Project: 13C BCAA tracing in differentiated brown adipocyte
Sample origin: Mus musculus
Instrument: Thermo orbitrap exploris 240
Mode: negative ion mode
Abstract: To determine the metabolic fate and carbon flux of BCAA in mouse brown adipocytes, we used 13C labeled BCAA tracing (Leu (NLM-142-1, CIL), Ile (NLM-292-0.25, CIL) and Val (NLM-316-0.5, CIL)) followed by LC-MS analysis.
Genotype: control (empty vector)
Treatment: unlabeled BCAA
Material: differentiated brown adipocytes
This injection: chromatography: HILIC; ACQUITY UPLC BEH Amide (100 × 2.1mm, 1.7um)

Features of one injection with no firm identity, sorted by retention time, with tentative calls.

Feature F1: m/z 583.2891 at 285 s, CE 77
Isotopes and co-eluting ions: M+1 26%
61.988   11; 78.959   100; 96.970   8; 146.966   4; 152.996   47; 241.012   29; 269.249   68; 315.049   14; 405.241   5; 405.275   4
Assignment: Ion formula probably C26H48O12P-.
Peak assignments: 78.959: O3P- | 96.970: H2O4P- | 152.996: C3H6O5P- | 241.012: C6H10O8P- | 269.249: C17H33O2- | 315.049: C9H16O10P- | 405.241: C20H38O6P-

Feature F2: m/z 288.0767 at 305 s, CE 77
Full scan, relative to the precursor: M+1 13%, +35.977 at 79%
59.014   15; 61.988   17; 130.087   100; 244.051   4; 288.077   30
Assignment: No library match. Tentative formulas, best first: C8H20NO6P2- 0.58. If C8H20NO6P2-: main product ions: 244.051 C6H16NO5P2-, 130.087 C6H12NO2-, 59.014 C2H3O2-.

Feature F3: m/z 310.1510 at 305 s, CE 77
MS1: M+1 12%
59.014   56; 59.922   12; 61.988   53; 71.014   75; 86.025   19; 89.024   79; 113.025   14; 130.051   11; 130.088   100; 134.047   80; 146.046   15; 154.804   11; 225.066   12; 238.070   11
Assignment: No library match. No formula scored well. Losses from the precursor: C6H12O6 to 130.088. Low-mass fragments fit 146.046 C5H8NO4-, 134.047 C5H4N5-, 130.088 C6H12NO2-, 130.051 C5H8NO3-, 89.024 C3H5O3-, 86.025 C3H4NO2-, 71.014 C3H3O2-, 59.014 C2H3O2-.

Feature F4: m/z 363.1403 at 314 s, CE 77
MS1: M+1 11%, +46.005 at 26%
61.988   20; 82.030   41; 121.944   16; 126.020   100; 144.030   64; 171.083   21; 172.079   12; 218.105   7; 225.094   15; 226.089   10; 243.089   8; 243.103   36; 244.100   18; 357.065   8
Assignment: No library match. No formula scored well. Low-mass fragments fit 144.030 C5H6NO4-, 126.020 C5H4NO3-, 82.030 C4H4NO-.

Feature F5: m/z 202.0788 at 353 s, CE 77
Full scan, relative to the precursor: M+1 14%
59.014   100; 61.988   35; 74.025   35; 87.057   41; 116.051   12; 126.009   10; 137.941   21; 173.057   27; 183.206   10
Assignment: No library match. No formula scored well. Low-mass fragments fit 87.057 C3H7N2O-.

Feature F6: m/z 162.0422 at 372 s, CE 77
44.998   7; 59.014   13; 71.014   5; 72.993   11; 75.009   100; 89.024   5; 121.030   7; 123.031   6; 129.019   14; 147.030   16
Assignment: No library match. No formula scored well. Low-mass fragments fit 147.030 C5H7O5-, 129.019 C5H5O4-, 75.009 C2H3O3-, 72.993 C2HO3-, 71.014 C3H3O2-, 59.014 C2H3O2-.

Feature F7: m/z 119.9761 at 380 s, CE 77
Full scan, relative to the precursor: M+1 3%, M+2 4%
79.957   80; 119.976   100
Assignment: Tentatively cyanomethanesulfonic acid, N#CCS(=O)(=O)O (C2H3NO3S, [M-H]-).
Candidates for C2H3NO3S [M-H]-, with the chance of each: 0.53 cyanomethanesulfonic acid, N#CCS(=O)(=O)O | 0.04 1H-azirine-2-sulfonic acid, O=S(=O)(O)C1=CN1 | 0.03 N-(oxomethylidene)methanesulfonamide, CS(=O)(=O)N=C=O | 0.03 methyl azanylidynemethanesulfonate, COS(=O)(=O)C#N | 0.37 not listed

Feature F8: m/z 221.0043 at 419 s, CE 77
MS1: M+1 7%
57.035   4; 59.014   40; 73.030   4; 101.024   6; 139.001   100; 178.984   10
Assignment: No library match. No formula scored well.
